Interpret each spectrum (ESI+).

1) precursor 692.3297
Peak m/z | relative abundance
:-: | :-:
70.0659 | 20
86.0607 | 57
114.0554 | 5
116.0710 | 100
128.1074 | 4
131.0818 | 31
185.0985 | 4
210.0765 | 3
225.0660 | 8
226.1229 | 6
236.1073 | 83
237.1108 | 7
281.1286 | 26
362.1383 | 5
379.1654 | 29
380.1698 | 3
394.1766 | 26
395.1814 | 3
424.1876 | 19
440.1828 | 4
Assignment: Fragments with one fitting formula: 131.0818 C5H11N2O2+, 116.0710 C5H10NO2+. It comes off at 32.4 min.

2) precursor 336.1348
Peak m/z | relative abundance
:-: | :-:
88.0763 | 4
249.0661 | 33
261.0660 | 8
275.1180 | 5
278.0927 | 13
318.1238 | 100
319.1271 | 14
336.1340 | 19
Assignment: No annotation. It comes off at 32.6 min.

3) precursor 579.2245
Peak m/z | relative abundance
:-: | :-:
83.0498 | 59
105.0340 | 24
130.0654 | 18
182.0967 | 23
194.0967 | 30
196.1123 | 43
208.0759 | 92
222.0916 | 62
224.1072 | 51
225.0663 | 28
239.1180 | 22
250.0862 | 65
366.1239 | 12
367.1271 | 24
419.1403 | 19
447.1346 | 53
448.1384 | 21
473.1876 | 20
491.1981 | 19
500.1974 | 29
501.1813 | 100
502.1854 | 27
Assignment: Fragments with one fitting formula: 130.0654 C9H8N+, 83.0498 C5H7O+. Commonly read as 130.0654 (indole methylene), though other structures fit. It comes off at 32.6 min.

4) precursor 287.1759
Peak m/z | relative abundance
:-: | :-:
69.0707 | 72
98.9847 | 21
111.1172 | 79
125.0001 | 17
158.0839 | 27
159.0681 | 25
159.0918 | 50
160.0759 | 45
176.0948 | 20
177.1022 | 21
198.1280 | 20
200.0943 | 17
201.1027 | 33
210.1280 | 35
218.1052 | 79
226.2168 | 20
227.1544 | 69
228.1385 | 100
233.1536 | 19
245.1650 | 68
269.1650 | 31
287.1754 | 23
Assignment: Fragments with one fitting formula: 159.0918 C10H11N2+, 111.1172 C8H15+. Commonly read as 159.0918 (tryptophan immonium), though other structures fit. It comes off at 32.5 min.

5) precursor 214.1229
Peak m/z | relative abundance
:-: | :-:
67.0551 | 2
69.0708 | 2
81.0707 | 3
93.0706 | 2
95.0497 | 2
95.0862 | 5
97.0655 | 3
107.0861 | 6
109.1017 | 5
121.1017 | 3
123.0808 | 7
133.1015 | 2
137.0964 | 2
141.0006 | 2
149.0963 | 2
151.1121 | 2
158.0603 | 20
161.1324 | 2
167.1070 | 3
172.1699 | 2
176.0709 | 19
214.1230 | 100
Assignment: Fragments with one fitting formula: 133.1015 C10H13+, 121.1017 C9H13+, 107.0861 C8H11+, 95.0862 C7H11+, 95.0497 C6H7O+. It comes off at 32.6 min.

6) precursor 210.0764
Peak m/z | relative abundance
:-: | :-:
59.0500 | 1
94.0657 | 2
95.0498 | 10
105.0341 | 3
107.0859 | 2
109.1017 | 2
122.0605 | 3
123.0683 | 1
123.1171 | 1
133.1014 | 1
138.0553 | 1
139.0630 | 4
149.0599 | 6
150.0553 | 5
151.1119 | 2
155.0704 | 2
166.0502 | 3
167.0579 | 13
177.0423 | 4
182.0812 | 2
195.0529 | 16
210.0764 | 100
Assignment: Fragments with one fitting formula: 155.0704 C8H11O3+, 138.0553 C7H8NO2+, 122.0605 C7H8NO+, 107.0859 C8H11+, 95.0498 C6H7O+, 94.0657 C6H8N+. It comes off at 32.5 min.

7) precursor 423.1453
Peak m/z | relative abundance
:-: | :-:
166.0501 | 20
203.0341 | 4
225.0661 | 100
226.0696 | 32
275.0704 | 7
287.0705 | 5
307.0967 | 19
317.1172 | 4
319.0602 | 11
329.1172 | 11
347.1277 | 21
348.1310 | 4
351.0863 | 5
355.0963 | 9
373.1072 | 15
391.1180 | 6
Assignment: Unknown. It comes off at 32.5 min.

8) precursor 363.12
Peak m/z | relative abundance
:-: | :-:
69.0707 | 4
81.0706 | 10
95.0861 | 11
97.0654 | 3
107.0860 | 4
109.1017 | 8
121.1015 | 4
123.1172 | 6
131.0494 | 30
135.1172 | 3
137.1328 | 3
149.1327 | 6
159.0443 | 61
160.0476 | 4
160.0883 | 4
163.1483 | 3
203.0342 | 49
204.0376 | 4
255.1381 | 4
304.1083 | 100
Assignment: Fragments with one fitting formula: 149.1327 C11H17+, 123.1172 C9H15+, 109.1017 C8H13+, 95.0861 C7H11+. It comes off at 32.5 min.

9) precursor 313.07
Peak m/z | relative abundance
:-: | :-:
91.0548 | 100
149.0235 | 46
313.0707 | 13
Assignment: Fragments with one fitting formula: 91.0548 C7H7+. Commonly read as 91.0548 (benzyl or tropylium), though other structures fit. It comes off at 32.5 min.

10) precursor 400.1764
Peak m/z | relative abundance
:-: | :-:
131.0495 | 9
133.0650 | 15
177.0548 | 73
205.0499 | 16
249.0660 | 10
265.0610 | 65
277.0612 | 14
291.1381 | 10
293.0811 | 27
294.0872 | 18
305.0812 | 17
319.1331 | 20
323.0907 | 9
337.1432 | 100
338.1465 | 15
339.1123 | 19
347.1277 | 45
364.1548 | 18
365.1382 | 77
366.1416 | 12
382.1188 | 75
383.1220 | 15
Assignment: Reads as calcium adduct ion (CaC16H33O7Na+). Confidence 0.62. It comes off at 32.6 min.

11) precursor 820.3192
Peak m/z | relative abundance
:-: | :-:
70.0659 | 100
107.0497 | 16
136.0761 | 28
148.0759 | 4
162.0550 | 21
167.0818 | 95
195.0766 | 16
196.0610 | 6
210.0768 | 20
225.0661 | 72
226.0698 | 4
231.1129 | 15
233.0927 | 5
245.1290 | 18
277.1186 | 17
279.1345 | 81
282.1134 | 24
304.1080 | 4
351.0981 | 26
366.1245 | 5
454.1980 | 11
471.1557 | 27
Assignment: Fragments with one fitting formula: 167.0818 C8H11N2O2+, 136.0761 C8H10NO+, 107.0497 C7H7O+. Commonly read as 136.0761 (tyrosine immonium), though other structures fit. It comes off at 32.5 min.

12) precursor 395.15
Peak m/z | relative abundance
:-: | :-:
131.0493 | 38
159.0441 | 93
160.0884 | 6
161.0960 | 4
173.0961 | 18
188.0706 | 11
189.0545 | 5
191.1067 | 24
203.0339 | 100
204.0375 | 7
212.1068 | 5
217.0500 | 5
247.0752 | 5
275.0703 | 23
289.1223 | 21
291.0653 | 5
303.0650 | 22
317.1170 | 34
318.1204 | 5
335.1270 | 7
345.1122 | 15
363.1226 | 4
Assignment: Reads as calcium adduct ion (CaC15H28N2O6Na+). Confidence 0.70. It comes off at 32.6 min.

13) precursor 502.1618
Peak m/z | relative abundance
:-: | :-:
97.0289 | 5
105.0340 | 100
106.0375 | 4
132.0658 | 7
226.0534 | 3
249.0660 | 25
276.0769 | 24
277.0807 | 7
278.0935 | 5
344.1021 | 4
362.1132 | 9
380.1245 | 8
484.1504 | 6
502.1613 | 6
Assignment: Fragments with one fitting formula: 132.0658 C5H10NO3+. It comes off at 32.6 min.

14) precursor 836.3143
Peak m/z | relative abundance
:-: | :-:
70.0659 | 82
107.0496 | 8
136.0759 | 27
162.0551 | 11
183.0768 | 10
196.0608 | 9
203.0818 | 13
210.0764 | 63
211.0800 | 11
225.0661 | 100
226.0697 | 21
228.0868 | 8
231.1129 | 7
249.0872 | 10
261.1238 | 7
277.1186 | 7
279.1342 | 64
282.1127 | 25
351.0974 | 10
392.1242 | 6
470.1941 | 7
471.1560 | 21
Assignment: Fragments with one fitting formula: 136.0759 C8H10NO+, 107.0496 C7H7O+. Commonly read as 136.0759 (tyrosine immonium), though other structures fit. It comes off at 32.4 min.

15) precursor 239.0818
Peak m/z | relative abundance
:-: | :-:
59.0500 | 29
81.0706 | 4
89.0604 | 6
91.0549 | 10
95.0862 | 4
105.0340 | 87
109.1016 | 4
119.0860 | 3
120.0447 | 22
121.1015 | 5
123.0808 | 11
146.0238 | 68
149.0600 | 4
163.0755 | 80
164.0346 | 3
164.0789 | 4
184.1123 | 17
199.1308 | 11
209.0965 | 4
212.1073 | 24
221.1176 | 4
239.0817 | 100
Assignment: Fragments with one fitting formula: 123.0808 C8H11O+, 121.1015 C9H13+, 91.0549 C7H7+, 89.0604 C4H9O2+. It comes off at 32.5 min.

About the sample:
Organism: Aspergillus terreus
Acquired on: Q Exactive
Study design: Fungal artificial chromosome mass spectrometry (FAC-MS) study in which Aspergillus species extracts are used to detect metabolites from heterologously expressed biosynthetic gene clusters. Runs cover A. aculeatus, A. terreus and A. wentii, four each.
Project: FAC-MS A terreus
Repository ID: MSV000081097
